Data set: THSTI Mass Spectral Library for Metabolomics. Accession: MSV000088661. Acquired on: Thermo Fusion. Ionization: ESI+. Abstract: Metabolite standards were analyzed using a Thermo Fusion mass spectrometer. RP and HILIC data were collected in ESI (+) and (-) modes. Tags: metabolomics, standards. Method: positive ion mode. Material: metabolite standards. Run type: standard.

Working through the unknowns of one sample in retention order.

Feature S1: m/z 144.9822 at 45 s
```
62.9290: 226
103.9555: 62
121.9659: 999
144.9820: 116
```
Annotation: Likely inorganic or metal-containing ion.

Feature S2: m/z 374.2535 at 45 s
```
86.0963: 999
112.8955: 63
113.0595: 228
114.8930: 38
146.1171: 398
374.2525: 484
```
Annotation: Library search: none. Formula: undetermined. Small ions: 113.0595 C6H9O2+, 86.0963 C5H12N+.

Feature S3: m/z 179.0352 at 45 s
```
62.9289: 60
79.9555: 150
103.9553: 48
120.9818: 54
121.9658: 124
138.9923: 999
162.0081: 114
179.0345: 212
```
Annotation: Likely inorganic or metal-containing ion.

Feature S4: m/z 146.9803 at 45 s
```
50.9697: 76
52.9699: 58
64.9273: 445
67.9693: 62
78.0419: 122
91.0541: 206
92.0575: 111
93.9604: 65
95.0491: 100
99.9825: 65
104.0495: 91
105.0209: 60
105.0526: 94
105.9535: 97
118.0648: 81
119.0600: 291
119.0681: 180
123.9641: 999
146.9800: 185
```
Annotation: Likely inorganic or metal-containing ion. This scan alone may not settle the call.

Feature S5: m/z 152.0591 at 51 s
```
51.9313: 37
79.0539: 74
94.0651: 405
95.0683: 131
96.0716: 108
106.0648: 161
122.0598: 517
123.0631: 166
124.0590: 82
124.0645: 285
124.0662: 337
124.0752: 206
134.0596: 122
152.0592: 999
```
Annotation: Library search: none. Formula: undetermined. Neutral losses: CO to 124.0645. Small ions: 122.0598 C7H8NO+, 106.0648 C7H8N+, 94.0651 C6H8N+, 79.0539 C6H7+.

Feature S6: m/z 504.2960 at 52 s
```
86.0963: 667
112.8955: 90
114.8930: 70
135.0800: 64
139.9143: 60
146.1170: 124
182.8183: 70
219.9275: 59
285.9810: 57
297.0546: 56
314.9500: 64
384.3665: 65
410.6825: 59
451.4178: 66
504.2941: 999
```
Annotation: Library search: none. Formula: undetermined. Small ions: 135.0800 C9H11O+, 86.0963 C5H12N+.

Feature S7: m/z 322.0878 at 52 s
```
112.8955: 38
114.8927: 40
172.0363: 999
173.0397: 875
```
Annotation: Best ion formula, uncertain: C16H14N2NaO4+. The selected precursor is its M+1 isotope peak.

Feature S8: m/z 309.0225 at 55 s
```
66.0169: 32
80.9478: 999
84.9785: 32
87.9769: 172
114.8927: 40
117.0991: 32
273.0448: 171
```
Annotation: Likely inorganic or metal-containing ion.

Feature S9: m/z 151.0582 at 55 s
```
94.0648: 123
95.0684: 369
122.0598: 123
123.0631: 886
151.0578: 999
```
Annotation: Composition C8H8NO2+; not identified further. The selected precursor is its M+1 isotope peak.

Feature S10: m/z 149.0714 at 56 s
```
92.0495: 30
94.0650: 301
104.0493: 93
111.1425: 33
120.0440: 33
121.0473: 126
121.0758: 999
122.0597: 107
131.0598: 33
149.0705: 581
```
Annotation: Likely formula C8H8N2O ([M+H]+, ion C8H9N2O+).
Peak assignments: m/z 94.0650 C6H8N+; m/z 104.0493 C7H6N+; m/z 121.0758 C7H9N2+; m/z 122.0597 C7H8NO+; m/z 149.0705 C8H9N2O+ (precursor)

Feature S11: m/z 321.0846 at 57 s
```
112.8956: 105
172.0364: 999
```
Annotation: Best ion formula, uncertain: C16H14N2NaO4+.
Peak assignments: m/z 172.0364 C8H7NNaO2+

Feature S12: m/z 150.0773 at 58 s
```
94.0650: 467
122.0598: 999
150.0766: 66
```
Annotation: Likely formula C6H7N5 ([M+H]+, ion C6H8N5+).

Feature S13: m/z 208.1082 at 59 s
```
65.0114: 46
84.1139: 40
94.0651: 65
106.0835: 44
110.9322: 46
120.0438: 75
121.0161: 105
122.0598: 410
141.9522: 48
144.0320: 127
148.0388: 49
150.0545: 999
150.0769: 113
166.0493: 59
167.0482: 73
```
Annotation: Likely formula C10H13N3O2 ([M+H]+, ion C10H14N3O2+).
Peak assignments: m/z 94.0651 C6H8N+; m/z 120.0438 C7H6NO+; m/z 122.0598 C7H8NO+; m/z 148.0388 C8H6NO2+; m/z 150.0545 C8H8NO2+

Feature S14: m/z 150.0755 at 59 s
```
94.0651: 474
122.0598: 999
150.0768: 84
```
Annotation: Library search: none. Formula: undetermined.

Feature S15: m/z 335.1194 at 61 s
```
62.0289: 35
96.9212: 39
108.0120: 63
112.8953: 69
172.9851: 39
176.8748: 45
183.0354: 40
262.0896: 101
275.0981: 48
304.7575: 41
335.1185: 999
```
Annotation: Best ion formula, uncertain: C21H20O2P+.

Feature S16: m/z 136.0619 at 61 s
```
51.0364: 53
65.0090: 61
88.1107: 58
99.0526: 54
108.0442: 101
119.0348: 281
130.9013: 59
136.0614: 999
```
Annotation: Composition C5H6N5+; not identified further.

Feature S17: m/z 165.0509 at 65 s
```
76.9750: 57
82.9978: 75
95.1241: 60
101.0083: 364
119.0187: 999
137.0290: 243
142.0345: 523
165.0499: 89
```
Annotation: Likely magnesium adduct ion: MgC6H9N2O2+.

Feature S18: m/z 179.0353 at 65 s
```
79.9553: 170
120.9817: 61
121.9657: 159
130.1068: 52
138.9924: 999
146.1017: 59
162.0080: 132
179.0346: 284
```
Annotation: Likely inorganic or metal-containing ion.

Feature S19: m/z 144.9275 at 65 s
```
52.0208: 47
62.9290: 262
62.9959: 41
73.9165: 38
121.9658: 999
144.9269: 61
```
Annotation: Likely inorganic or metal-containing ion.

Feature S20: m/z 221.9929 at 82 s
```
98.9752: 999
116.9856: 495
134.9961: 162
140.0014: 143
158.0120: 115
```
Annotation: Likely calcium adduct ion: CaC4H8NO7+.

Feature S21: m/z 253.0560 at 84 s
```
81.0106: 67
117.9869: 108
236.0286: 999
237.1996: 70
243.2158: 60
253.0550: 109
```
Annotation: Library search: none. Tentative formulas, best first: C10H10FN4OS+, score 0.14. Neutral losses: NH3 to 236.0286.

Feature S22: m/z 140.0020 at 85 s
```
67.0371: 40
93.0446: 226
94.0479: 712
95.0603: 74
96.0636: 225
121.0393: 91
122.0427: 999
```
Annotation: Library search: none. Formula: undetermined.
